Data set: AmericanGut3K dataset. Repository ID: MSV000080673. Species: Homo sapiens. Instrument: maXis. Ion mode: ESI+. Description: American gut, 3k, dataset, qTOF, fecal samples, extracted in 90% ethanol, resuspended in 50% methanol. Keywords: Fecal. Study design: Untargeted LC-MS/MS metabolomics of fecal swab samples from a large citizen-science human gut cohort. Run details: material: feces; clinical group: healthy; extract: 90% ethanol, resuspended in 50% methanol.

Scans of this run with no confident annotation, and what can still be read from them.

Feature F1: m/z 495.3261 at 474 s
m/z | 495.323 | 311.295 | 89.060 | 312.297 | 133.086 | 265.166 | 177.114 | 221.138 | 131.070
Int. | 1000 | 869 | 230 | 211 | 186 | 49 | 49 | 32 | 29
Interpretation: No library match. No formula scored well. Fragments with one fitting formula: 133.086 C6H13O3+, 89.060 C4H9O2+. Commonly read as 133.086 (polyethylene glycol unit), 89.060 (polyethylene glycol unit), though other structures fit.

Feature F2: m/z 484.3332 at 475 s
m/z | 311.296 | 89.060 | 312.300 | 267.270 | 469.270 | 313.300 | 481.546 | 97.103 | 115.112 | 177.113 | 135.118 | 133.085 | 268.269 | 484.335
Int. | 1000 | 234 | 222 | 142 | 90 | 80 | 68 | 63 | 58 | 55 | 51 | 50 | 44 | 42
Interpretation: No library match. No formula scored well. Fragments with one fitting formula: 115.112 C7H15O+, 89.060 C4H9O2+. Commonly read as 89.060 (polyethylene glycol unit), though other structures fit.

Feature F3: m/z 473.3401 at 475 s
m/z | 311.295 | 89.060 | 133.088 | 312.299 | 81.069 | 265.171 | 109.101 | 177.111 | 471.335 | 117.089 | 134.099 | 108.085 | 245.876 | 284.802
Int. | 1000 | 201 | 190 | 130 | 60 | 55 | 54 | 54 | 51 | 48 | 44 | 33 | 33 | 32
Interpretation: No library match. No formula scored well. Fragments with one fitting formula: 109.101 C8H13+, 89.060 C4H9O2+, 81.069 C6H9+. Commonly read as 89.060 (polyethylene glycol unit), though other structures fit.

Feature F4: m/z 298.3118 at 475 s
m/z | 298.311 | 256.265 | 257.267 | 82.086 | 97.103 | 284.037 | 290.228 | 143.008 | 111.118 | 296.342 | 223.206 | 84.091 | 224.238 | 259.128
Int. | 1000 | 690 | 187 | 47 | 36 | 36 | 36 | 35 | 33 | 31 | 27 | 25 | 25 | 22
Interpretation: The ion is C19H40NO+. A better scan would help confirm this.

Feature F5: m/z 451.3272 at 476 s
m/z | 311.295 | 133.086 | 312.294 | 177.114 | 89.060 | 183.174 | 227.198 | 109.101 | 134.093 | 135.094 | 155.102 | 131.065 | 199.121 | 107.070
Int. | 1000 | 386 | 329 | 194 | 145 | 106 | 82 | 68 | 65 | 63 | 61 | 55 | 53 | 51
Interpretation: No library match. No formula scored well. Fragments with one fitting formula: 109.101 C8H13+, 107.070 C4H11O3+, 89.060 C4H9O2+.

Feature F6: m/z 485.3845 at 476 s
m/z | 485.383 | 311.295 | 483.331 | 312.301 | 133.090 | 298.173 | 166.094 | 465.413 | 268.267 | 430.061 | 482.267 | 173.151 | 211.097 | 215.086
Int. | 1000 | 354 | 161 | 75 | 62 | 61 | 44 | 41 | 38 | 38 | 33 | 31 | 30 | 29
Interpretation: Best ion formula, uncertain: C28H53O6+.

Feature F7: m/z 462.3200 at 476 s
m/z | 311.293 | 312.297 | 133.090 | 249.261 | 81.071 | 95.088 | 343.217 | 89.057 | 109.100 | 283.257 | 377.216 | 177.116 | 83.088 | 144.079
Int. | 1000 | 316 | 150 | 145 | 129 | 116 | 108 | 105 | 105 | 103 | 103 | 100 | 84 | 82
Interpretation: Best ion formula, uncertain: C27H44NO5+.

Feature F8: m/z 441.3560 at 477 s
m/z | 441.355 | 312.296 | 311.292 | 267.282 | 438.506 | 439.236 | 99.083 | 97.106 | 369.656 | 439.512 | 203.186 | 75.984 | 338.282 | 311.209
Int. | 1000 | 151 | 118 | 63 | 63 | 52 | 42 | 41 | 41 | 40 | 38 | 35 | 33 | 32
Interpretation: Best ion formula, uncertain: C26H49O5+. A better scan would help confirm this.

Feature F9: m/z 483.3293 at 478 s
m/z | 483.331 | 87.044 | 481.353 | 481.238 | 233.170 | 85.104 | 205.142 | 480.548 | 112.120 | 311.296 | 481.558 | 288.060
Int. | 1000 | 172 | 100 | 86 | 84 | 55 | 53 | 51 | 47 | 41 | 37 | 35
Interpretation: Best ion formula, uncertain: C25H48NaO7+. Another ion of the same compound would help confirm this.

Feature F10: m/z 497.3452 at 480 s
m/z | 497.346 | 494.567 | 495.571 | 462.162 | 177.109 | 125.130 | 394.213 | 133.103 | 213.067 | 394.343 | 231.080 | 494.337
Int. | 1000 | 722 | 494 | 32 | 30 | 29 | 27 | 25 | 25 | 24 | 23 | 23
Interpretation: Best ion formula, uncertain: C28H49O7+. A better scan would help confirm this. Some main peaks are unassigned, so the spectrum may be mixed.

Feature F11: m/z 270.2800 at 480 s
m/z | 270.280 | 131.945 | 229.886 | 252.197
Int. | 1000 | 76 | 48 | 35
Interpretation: The ion is C17H36NO+. A better scan would help confirm this.

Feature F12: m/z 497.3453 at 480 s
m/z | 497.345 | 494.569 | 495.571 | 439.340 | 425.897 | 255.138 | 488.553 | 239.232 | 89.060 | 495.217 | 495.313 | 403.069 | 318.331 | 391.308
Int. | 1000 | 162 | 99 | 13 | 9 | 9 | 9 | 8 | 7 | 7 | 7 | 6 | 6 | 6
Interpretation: Best ion formula, uncertain: C28H49O7+. A better scan would help confirm this.

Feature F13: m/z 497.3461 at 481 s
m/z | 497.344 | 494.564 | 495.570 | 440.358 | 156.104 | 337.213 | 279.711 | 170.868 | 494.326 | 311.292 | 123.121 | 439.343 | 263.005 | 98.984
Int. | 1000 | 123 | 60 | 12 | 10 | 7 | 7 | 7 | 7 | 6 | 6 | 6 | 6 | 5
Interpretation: Best ion formula, uncertain: C28H49O7+. A better scan would help confirm this.

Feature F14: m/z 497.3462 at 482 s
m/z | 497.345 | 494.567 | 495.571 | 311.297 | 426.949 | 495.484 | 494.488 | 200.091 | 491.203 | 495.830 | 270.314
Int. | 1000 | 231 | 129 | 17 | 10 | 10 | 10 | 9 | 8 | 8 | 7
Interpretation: Best ion formula, uncertain: C28H49O7+. A better scan would help confirm this.

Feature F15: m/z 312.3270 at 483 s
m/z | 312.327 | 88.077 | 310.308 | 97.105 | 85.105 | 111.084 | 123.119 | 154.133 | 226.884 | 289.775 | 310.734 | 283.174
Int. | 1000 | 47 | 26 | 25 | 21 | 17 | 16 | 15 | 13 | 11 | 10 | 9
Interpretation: Best ion formula, uncertain: C20H42NO+.

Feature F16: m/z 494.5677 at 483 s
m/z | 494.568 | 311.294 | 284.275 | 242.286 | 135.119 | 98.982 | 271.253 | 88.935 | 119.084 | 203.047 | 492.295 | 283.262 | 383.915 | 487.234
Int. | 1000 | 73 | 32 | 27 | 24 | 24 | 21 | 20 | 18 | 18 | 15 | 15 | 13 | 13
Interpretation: Best ion formula, uncertain: C34H72N+. A better scan would help confirm this.

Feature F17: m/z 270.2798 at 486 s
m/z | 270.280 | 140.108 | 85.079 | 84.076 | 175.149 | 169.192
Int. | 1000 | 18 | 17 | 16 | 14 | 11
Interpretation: Best ion formula, uncertain: C17H36NO+. A better scan would help confirm this.

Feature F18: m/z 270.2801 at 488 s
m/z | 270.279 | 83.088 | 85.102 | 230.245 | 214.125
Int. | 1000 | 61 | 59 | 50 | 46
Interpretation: Best ion formula, uncertain: C17H36NO+.

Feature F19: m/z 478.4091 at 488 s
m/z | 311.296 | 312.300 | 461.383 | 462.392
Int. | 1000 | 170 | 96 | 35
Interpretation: The ion is C26H56NO6+. Some main peaks are unassigned, so the spectrum may be mixed.

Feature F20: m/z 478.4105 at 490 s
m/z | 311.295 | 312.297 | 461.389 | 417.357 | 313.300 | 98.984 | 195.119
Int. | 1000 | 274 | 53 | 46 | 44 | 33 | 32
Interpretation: The ion is C26H56NO6+. Some main peaks are unassigned, so the spectrum may be mixed.

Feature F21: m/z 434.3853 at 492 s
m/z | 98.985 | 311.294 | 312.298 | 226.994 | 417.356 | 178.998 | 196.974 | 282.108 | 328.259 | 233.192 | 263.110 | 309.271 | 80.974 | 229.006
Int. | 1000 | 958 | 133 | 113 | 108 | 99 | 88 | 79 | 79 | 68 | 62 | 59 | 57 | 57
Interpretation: Likely formula C24H48O5 ([M+NH4]+, ion C24H52NO5+). Some main peaks are unassigned, so the spectrum may be mixed.

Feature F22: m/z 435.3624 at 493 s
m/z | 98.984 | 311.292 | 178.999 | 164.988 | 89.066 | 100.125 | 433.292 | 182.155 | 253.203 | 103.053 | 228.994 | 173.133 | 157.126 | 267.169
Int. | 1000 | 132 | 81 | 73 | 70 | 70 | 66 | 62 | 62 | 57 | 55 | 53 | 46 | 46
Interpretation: [M+H]+ of C24H51O4P; a weak lead is Tris(2-ethylhexyl)phosphate, CCCCC(CC)COP(=O)(OCC(CC)CCCC)OCC(CC)CCCC or something close to it. Class: Organic phosphoric acids and derivatives. A better scan would help confirm this.
Candidates for C24H51O4P [M+H]+, with the chance of each: 35% Tris(2-ethylhexyl)phosphate, CCCCC(CC)COP(=O)(OCC(CC)CCCC)OCC(CC)CCCC; 3% trioctyl phosphate, CCCCCCCCOP(=O)(OCCCCCCCC)OCCCCCCCC; 3% didodecyl hydrogen phosphate, CCCCCCCCCCCCOP(=O)(O)OCCCCCCCCCCCC; 59% not listed
Peak formulas, by exact mass: 98.984 H4O4P+; 103.053 C8H7+

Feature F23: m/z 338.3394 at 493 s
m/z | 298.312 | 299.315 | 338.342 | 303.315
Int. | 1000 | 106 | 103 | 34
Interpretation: Likely formula C22H43NO ([M+H]+, ion C22H44NO+). A better scan would help confirm this.
Peak formulas, by exact mass: 298.312 C19H40NO+ (loss of C3H4); 338.342 C22H44NO+ precursor

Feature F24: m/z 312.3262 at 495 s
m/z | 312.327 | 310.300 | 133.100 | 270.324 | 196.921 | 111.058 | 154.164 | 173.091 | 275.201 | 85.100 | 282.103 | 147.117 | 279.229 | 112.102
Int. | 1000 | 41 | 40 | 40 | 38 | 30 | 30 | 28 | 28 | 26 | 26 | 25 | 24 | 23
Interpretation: Best ion formula, uncertain: C20H42NO+. A better scan would help confirm this.

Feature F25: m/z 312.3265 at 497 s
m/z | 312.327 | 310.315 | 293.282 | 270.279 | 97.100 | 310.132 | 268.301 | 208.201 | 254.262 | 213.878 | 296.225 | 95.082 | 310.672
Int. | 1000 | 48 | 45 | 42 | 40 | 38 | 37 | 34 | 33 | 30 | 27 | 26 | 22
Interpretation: Best ion formula, uncertain: C20H42NO+.

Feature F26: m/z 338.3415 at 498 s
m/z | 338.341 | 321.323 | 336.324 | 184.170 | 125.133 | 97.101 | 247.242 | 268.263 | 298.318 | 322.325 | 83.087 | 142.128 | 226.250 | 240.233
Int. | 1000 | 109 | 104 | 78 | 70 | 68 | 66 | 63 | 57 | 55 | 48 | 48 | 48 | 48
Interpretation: Best ion formula, uncertain: C22H44NO+.

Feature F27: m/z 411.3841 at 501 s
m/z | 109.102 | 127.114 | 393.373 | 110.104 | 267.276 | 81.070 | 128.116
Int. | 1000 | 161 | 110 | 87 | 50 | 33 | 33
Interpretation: Likely formula C26H50O3 ([M+H]+, ion C26H51O3+). A better scan would help confirm this.
Candidates for C26H50O3 [M+H]+, with the chance of each: 13% 4-(oxolan-2-yl)butan-2-yl octadecanoate, CCCCCCCCCCCCCCCCCC(=O)OC(C)CCC1CCCO1; 87% not listed
Peak formulas, by exact mass: 109.102 C8H13+; 393.373 C26H49O2+ (loss of H2O)

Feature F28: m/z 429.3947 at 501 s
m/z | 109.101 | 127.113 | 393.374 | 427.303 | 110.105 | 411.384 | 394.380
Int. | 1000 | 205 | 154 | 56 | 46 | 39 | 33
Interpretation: The ion is C26H53O4+. A better scan would help confirm this.
Peak formulas, by exact mass: 109.101 C8H13+; 393.374 C26H49O2+ (loss of 2 H2O)

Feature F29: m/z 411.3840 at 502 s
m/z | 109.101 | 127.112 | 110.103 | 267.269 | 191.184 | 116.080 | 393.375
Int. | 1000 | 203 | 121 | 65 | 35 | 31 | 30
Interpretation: Likely formula C26H50O3 ([M+H]+, ion C26H51O3+). A better scan would help confirm this.
Peak formulas, by exact mass: 109.101 C8H13+; 127.112 C8H15O+; 267.269 C18H35O+
